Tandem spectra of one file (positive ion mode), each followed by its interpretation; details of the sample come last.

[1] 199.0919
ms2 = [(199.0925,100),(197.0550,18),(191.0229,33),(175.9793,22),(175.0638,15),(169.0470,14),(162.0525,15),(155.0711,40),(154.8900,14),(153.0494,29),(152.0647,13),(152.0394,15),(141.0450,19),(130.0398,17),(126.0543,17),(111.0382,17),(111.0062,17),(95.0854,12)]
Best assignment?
Losses from the precursor: C2H6O to 153.0494. By mass alone: 95.0854 C7H11+. RT 0.5 min.

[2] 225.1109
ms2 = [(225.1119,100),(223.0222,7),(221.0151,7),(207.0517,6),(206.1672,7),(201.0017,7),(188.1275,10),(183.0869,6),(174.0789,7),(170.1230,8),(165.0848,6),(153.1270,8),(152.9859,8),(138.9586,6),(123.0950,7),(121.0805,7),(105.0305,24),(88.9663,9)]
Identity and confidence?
Unassigned. RT 0.9 min.

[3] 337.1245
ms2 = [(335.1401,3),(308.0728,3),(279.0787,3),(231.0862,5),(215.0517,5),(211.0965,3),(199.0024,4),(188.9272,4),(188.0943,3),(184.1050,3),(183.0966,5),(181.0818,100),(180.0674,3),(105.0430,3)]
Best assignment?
Candidate ion formulas, none certain: C12H21N2O9+, score 0.21. RT 1.8 min.

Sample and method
Organism: Homo sapiens
MS platform: maXis
Material: skin
Clinical group: healthy
Title: DrugMetabolism
